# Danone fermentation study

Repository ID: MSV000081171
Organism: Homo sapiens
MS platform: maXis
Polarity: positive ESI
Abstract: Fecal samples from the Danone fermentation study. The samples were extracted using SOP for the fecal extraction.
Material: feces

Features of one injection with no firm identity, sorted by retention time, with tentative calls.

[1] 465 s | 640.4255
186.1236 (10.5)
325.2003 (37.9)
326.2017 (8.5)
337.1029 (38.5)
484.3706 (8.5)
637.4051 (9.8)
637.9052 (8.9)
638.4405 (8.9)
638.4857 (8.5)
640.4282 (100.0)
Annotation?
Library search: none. No confident formula.

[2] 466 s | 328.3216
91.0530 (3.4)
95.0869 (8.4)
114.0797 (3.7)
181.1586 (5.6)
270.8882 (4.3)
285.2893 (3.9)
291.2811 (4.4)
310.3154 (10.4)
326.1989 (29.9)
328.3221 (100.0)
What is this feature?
Ion formula probably C20H42NO2+.

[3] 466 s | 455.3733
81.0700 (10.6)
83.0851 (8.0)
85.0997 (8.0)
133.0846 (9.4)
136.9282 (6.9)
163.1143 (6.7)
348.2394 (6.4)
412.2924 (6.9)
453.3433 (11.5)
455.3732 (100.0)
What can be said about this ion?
Ion formula probably C27H51O5+. Another ion of the same compound would help confirm this.

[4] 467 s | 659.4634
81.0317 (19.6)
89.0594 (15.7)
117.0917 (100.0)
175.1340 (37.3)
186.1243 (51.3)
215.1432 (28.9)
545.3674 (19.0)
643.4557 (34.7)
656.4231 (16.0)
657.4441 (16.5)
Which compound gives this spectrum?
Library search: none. No confident formula. Fragments with one fitting formula: 117.0917 C6H13O2+, 89.0594 C4H9O2+.

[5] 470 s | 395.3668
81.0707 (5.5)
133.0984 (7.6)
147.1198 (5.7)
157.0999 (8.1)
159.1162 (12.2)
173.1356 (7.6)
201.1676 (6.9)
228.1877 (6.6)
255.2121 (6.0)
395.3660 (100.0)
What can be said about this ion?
The ion is C29H47+.

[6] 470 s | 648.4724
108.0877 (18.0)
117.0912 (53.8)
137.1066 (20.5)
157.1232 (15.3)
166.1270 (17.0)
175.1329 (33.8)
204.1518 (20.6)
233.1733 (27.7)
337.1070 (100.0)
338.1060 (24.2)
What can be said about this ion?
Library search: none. No confident formula. Fragments with one fitting formula: 137.1066 C8H13N2+, 117.0912 C6H13O2+.

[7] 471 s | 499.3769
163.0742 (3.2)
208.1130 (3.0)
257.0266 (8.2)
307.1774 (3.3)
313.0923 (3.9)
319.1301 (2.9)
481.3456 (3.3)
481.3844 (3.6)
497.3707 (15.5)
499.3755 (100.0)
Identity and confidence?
Ion formula probably C30H52NaO4+. This scan alone may not settle the call.

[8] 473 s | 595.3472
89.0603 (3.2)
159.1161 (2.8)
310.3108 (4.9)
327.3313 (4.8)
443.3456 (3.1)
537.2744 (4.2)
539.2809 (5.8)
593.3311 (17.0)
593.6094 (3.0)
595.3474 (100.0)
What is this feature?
Ion formula probably C30H52NaO10+. Another ion of the same compound would help confirm this.

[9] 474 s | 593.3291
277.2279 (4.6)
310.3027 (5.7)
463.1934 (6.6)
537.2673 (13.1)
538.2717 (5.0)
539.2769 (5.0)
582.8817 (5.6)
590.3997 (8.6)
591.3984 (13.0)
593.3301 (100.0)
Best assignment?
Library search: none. No confident formula. Losses from the precursor: C4H8 to 537.2673.

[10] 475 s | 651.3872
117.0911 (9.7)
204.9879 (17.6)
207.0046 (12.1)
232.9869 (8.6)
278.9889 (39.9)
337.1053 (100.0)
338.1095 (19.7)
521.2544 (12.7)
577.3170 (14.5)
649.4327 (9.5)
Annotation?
Ion formula probably C39H55O8+. This scan alone may not settle the call. Confidence 0.79.
Peak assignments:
- 577.3170 C35H45O7+ loss of C4H10O
- 521.2544 C31H37O7+
- 337.1053 C20H17O5+
- 117.0911 C6H13O2+

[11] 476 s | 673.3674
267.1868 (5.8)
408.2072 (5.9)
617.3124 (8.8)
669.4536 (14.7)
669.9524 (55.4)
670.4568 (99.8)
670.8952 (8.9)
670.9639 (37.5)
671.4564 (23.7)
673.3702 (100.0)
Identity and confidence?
Ion formula probably C39H54NaO8+. Another ion of the same compound would help confirm this. Some main peaks are unassigned, so the spectrum may be mixed.

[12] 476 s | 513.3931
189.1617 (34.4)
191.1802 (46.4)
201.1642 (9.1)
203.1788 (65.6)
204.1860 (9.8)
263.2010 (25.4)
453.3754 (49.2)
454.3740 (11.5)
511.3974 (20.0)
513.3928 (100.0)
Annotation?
The ion is C33H53O4+. This scan alone may not settle the call. Confidence 0.97.
Peak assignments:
- 513.3928 C33H53O4+ precursor
- 263.2010 C17H27O2+
- 204.1860 C15H24+•
- 203.1788 C15H23+
- 201.1642 C15H21+
- 191.1802 C14H23+

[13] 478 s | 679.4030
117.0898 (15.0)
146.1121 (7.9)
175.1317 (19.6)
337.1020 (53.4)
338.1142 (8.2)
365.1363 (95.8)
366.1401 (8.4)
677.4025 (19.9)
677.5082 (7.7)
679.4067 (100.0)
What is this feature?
Ion formula probably C37H59O11+. This scan alone may not settle the call. Confidence 0.78.
Peak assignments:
- 679.4067 C37H59O11+ precursor
- 365.1363 C22H21O5+
- 175.1317 C9H19O3+

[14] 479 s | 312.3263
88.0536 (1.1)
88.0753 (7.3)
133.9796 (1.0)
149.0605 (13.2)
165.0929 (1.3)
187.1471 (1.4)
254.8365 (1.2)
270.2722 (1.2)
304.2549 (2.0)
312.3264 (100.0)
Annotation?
Ion formula probably C20H42NO+.

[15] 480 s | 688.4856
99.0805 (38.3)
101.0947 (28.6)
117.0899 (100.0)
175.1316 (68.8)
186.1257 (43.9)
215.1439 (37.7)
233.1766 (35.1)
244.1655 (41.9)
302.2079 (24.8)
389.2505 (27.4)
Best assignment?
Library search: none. No confident formula. Fragments with one fitting formula: 99.0805 C6H11O+.

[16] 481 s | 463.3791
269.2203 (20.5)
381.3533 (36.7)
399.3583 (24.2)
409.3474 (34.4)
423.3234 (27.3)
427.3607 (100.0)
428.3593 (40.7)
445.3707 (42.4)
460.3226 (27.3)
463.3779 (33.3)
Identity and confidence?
Ion formula probably C29H51O4+.

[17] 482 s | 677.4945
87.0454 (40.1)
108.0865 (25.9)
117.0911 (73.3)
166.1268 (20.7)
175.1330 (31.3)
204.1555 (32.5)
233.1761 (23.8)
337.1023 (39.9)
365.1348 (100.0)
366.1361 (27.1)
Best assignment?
Ion formula probably C40H69O8+. This scan alone may not settle the call.

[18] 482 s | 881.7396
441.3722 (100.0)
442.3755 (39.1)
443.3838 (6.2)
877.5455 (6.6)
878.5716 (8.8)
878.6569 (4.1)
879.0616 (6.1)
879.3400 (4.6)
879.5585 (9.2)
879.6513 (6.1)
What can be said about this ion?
Ion formula probably C60H97O4+. This scan alone may not settle the call. Confidence 0.83.
Peak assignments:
- 441.3722 C30H49O2+

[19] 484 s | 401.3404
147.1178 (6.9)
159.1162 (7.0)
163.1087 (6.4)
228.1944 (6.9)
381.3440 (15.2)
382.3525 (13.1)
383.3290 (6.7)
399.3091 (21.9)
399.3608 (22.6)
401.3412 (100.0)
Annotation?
Ion formula probably C27H45O2+.

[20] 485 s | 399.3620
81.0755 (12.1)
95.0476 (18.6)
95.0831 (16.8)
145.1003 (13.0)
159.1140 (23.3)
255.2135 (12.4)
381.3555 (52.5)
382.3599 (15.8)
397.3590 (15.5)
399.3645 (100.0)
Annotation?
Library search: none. No confident formula. Fragments with one fitting formula: 145.1003 C11H13+.

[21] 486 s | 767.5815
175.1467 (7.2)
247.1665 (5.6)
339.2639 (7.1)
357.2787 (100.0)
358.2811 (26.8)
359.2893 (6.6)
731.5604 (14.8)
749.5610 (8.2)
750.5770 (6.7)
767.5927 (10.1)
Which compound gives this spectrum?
Tentatively CC(CCC(=O)OC(=O)CCC(C)C1CCC2C3C(O)CC4CC(O)CCC4(C)C3CCC12C)C1CCC2C3C(O)CC4CC(O)CCC4(C)C3CCC12C or a related isomer (C48H78O7, [M+H]+). Class: Steroids and steroid derivatives. This scan alone may not settle the call. Confidence 0.69.
Peak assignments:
- 731.5604 C48H75O5+ loss of 2 H2O
- 357.2787 C24H37O2+

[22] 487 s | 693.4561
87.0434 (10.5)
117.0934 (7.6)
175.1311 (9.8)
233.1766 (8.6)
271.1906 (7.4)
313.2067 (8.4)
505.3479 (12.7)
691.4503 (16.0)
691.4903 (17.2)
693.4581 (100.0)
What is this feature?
The ion is C37H66NaO10+. This scan alone may not settle the call.

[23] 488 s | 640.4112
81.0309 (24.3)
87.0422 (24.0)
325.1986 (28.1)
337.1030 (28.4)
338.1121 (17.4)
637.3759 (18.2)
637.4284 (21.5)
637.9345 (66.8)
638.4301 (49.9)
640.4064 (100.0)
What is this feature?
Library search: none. No confident formula.

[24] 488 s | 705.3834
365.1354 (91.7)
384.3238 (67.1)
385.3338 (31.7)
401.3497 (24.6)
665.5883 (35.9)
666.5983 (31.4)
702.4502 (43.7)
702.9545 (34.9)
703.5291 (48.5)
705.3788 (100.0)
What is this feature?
Ion formula probably C36H58NaO12+. This scan alone may not settle the call.

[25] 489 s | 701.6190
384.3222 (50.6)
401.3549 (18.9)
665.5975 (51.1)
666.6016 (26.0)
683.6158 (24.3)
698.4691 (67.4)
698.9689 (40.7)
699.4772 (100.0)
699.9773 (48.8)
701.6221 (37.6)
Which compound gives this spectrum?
Ion formula probably C44H81N2O4+.

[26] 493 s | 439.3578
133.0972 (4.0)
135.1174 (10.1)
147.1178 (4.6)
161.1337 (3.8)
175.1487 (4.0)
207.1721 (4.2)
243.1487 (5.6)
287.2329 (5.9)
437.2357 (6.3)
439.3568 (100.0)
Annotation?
Ion formula probably C30H47O2+.

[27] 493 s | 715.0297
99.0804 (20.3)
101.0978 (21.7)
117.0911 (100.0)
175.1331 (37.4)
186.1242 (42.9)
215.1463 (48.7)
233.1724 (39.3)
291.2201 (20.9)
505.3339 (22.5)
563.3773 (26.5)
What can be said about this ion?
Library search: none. No confident formula. Fragments with one fitting formula: 117.0911 C6H13O2+.

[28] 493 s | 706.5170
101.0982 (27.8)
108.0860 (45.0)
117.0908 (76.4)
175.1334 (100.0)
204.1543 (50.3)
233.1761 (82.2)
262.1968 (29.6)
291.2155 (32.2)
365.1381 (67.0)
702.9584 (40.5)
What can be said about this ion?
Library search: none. No confident formula.

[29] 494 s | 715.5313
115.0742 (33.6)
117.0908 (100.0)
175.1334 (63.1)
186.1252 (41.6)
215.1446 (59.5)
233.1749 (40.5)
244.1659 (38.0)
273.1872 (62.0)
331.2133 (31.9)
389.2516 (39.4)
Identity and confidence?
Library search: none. No confident formula.

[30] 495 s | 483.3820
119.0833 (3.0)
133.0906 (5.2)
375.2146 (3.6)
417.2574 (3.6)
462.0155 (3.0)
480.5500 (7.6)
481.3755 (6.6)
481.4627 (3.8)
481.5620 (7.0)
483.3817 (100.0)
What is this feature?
Ion formula probably C32H51O3+. This scan alone may not settle the call.

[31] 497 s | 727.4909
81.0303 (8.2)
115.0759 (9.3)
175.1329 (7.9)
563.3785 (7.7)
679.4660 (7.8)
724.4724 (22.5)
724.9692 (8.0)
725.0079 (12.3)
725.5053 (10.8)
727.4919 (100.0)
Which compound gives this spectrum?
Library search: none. No confident formula. Fragments with one fitting formula: 115.0759 C6H11O2+.

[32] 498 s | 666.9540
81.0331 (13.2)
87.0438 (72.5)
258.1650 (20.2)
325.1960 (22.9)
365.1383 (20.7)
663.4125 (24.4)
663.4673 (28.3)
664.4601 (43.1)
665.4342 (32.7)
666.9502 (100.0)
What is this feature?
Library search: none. No confident formula. Fragments with one fitting formula: 87.0438 C4H7O2+.

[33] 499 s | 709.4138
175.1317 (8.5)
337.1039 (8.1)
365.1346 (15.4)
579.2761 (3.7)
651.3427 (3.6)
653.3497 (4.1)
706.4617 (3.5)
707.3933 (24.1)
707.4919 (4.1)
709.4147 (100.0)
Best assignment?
Ion formula probably C36H62NaO12+. Confidence 0.51.
Peak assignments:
- 709.4147 C36H62NaO12+ precursor
- 653.3497 C32H54NaO12+ loss of C4H8
- 579.2761 C28H44NaO11+
- 175.1317 C9H19O3+

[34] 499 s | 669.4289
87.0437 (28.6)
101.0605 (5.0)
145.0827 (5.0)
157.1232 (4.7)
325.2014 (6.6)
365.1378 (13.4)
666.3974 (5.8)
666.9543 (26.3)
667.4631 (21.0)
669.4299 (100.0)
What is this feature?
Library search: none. No confident formula. Fragments with one fitting formula: 101.0605 C5H9O2+, 87.0437 C4H7O2+.
